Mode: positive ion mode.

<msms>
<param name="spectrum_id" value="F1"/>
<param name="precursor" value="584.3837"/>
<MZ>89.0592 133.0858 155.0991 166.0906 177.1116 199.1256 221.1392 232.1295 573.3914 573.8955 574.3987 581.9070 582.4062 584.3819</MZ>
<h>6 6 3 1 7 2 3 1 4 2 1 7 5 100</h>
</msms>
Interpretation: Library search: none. No confident formula. By mass alone: 133.0858 C6H13O3+, 89.0592 C4H9O2+. Possible markers: 133.0858 (polyethylene glycol unit), 89.0592 (polyethylene glycol unit). tR 7.4 min.

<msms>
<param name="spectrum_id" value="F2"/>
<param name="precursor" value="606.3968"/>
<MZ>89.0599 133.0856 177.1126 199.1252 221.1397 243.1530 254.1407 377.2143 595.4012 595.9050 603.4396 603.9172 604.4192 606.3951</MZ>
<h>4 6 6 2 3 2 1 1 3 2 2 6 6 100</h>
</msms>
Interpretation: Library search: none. No confident formula. By mass alone: 133.0856 C6H13O3+, 89.0599 C4H9O2+. Possible markers: 133.0856 (polyethylene glycol unit), 89.0599 (polyethylene glycol unit). tR 7.5 min.

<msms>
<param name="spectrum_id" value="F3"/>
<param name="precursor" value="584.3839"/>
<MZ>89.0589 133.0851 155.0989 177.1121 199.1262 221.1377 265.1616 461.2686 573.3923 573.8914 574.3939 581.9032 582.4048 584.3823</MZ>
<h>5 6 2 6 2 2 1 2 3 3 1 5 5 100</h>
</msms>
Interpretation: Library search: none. No confident formula. By mass alone: 89.0589 C4H9O2+. Possible markers: 89.0589 (polyethylene glycol unit). tR 7.5 min.

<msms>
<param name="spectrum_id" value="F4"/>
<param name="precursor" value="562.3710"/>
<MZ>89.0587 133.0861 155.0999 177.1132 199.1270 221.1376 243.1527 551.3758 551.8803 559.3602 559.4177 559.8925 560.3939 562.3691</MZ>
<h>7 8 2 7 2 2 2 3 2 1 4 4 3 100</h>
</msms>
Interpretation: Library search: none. No confident formula. By mass alone: 133.0861 C6H13O3+. Possible markers: 133.0861 (polyethylene glycol unit). tR 7.5 min.

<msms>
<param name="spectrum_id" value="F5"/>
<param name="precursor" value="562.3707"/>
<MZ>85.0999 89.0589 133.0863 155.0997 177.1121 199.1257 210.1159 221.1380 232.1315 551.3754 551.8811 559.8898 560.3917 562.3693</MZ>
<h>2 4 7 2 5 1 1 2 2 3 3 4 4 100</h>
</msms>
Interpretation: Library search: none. No confident formula. By mass alone: 133.0863 C6H13O3+, 89.0589 C4H9O2+. Possible markers: 133.0863 (polyethylene glycol unit), 89.0589 (polyethylene glycol unit). tR 7.5 min.

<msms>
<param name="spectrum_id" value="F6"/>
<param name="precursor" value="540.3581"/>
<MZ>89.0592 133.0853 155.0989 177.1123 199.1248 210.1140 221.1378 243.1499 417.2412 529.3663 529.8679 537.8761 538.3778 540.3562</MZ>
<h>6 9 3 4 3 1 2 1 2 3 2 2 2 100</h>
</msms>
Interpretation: Ion formula probably C28H52NaO8+. What was isolated is the M+1 isotope of that ion. tR 7.5 min.

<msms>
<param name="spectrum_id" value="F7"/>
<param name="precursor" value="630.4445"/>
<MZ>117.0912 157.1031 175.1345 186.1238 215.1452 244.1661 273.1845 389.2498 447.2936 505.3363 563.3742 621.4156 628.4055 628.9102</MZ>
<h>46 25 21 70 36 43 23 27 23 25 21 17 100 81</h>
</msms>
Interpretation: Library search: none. No confident formula. By mass alone: 117.0912 C6H13O2+. tR 7.5 min.

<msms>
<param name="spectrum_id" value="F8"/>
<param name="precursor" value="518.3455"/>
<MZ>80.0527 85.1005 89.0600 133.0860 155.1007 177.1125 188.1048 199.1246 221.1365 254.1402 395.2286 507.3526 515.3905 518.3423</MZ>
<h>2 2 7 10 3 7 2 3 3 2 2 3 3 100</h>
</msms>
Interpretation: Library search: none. No confident formula. By mass alone: 133.0860 C6H13O3+, 89.0600 C4H9O2+, 85.1005 C6H13+. Possible markers: 133.0860 (polyethylene glycol unit), 89.0600 (polyethylene glycol unit). tR 7.5 min.

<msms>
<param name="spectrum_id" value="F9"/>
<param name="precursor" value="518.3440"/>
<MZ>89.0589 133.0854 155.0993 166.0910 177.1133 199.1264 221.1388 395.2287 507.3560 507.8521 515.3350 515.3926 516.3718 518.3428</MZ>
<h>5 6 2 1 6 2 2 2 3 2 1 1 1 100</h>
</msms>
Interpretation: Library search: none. No confident formula. By mass alone: 89.0589 C4H9O2+. Possible markers: 89.0589 (polyethylene glycol unit). tR 7.5 min.

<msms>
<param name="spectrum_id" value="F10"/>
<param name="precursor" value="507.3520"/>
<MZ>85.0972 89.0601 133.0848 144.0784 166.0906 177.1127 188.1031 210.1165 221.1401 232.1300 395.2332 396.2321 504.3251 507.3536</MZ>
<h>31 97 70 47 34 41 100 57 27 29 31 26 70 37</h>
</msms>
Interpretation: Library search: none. No confident formula. By mass alone: 89.0601 C4H9O2+. Possible markers: 89.0601 (polyethylene glycol unit). tR 7.5 min.

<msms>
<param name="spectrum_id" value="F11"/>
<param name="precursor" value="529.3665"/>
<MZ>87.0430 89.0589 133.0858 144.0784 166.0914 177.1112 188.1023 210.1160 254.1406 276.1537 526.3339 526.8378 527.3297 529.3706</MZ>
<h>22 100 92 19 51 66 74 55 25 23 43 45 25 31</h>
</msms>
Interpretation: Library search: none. No confident formula. By mass alone: 133.0858 C6H13O3+, 89.0589 C4H9O2+. Possible markers: 133.0858 (polyethylene glycol unit), 89.0589 (polyethylene glycol unit). tR 7.5 min.

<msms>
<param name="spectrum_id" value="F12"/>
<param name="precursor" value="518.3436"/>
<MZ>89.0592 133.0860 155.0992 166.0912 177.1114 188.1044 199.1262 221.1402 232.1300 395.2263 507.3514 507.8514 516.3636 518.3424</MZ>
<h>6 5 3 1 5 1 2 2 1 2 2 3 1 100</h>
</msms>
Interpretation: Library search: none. No confident formula. By mass alone: 133.0860 C6H13O3+, 89.0592 C4H9O2+. Possible markers: 133.0860 (polyethylene glycol unit), 89.0592 (polyethylene glycol unit). tR 7.5 min.

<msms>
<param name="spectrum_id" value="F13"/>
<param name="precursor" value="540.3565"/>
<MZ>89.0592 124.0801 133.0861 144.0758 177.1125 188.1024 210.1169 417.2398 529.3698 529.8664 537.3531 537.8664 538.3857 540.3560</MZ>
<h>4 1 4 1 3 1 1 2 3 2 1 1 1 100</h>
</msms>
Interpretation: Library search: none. No confident formula. By mass alone: 144.0758 C5H10N3O2+, 133.0861 C6H13O3+, 89.0592 C4H9O2+. Possible markers: 133.0861 (polyethylene glycol unit), 89.0592 (polyethylene glycol unit). tR 7.5 min.

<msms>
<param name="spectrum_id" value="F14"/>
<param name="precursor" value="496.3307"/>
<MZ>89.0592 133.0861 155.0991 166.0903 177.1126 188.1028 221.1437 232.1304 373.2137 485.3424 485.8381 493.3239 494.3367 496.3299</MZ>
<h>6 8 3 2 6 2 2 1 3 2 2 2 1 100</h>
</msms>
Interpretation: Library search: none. No confident formula. By mass alone: 133.0861 C6H13O3+, 89.0592 C4H9O2+. Possible markers: 133.0861 (polyethylene glycol unit), 89.0592 (polyethylene glycol unit). tR 7.5 min.

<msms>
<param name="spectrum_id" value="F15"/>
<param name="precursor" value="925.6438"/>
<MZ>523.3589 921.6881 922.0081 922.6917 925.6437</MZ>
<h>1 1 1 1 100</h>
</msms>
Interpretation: Ion formula probably C46H94NaO16+. Another ion of the same compound would help confirm this. tR 7.5 min.
